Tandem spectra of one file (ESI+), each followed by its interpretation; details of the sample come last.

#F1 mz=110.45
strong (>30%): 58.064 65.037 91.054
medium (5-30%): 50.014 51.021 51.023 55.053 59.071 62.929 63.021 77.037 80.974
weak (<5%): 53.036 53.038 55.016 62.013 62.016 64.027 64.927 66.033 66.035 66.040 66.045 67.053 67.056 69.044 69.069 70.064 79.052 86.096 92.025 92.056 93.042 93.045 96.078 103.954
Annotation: No annotation. Retention 17.6 min.

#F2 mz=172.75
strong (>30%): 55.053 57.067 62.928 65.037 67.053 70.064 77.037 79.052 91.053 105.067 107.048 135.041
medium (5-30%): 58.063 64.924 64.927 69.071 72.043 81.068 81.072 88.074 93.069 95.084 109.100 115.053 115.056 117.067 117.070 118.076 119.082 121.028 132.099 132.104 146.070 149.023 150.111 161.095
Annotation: Unassigned. Retention 17.6 min.

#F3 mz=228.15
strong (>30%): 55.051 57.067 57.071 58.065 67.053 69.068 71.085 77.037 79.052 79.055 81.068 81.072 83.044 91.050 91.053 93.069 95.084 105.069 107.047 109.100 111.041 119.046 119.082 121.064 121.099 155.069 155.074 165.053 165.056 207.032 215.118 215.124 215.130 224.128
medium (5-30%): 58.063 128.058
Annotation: By mass alone: 58.065 C3H8N+. Retention 17.6 min.

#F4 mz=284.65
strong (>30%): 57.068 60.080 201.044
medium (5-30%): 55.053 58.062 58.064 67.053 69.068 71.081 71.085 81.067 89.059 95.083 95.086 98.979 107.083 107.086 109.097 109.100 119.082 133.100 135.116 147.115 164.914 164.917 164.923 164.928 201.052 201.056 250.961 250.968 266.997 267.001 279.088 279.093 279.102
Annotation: Not annotated. Retention 17.6 min.

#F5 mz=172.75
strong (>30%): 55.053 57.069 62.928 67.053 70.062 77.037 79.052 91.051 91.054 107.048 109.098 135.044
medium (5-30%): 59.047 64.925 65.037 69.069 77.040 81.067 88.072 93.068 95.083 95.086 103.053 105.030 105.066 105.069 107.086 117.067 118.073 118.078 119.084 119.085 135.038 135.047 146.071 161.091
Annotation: Not annotated. Retention 17.6 min.

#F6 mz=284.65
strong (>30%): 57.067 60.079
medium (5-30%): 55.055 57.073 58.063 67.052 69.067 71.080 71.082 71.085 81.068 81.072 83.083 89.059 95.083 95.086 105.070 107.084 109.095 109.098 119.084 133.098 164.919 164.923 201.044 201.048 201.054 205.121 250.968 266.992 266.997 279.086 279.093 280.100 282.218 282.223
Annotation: By mass alone: 55.055 C4H7+. Retention 17.6 min.

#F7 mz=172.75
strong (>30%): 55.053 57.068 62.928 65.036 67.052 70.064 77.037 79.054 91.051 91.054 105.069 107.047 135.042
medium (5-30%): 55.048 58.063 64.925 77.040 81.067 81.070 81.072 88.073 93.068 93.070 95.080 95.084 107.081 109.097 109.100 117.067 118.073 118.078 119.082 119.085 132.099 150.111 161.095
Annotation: Unassigned. Retention 17.6 min.

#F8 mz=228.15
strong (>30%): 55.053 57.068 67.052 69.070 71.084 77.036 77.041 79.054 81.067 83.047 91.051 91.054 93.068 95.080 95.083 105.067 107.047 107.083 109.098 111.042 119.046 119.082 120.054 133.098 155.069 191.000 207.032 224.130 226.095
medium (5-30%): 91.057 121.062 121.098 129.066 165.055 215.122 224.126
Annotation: By mass alone: 121.098 C4H13N2O2+, 91.054 C7H7+, 69.070 C5H9+. Often a marker: 91.054 (benzyl or tropylium); isomers are possible. Retention 17.6 min.

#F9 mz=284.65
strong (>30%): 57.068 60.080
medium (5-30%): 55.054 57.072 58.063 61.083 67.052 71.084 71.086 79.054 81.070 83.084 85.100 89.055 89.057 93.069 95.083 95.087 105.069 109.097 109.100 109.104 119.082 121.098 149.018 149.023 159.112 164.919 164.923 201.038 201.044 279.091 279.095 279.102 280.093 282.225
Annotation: By mass alone: 81.070 C6H9+, 71.086 C5H11+. Retention 17.6 min.

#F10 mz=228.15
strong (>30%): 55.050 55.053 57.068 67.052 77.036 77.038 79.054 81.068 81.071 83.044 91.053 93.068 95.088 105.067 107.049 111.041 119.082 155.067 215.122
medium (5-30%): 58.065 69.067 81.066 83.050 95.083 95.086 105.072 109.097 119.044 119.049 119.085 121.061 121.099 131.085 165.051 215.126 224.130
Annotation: By mass alone: 119.085 C9H11+, 95.086 C7H11+, 77.038 C6H5+, 58.065 C3H8N+. Retention 17.6 min.

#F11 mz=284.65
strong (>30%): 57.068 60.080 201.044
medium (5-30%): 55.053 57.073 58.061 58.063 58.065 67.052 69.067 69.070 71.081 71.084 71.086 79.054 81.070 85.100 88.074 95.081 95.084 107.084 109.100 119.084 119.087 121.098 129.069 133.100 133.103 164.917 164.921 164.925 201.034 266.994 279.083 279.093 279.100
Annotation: By mass alone: 81.070 C6H9+, 71.086 C5H11+, 69.070 C5H9+, 58.065 C3H8N+. Retention 17.6 min.

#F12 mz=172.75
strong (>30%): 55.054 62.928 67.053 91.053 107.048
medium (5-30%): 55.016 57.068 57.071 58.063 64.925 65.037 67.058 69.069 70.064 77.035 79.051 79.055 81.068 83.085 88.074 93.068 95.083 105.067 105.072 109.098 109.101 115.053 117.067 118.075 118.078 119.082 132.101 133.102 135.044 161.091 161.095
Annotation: Unknown. Retention 17.6 min.

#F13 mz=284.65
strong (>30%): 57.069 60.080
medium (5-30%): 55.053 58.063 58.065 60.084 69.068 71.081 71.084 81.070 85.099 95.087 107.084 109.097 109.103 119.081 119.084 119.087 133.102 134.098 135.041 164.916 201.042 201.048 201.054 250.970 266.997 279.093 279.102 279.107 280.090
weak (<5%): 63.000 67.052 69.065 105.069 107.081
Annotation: By mass alone: 81.070 C6H9+, 58.065 C3H8N+, 57.069 C4H9+. Retention 17.6 min.

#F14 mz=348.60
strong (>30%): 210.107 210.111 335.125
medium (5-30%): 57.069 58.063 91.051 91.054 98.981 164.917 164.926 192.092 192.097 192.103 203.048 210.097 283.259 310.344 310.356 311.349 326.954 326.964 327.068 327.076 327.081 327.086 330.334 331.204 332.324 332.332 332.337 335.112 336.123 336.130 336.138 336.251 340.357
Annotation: By mass alone: 91.054 C7H7+, 57.069 C4H9+. Retention 17.6 min.

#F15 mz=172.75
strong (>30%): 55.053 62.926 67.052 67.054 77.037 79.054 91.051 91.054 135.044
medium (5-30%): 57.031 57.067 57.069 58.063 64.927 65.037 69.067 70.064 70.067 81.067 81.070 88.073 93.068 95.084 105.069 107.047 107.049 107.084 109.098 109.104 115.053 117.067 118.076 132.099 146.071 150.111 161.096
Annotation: Not annotated. Retention 17.7 min.

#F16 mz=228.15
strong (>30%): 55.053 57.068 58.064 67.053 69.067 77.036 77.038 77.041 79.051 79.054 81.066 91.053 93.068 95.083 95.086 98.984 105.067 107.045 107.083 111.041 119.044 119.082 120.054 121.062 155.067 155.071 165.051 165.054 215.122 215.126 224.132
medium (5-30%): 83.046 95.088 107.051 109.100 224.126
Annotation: By mass alone: 95.086 C7H11+, 77.038 C6H5+. Retention 17.7 min.

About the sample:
Source given for the study: Water
Study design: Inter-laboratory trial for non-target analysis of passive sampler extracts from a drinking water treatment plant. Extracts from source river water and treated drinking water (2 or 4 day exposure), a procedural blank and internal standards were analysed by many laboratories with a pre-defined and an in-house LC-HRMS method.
Material: drinking water passive sampler extract
Method: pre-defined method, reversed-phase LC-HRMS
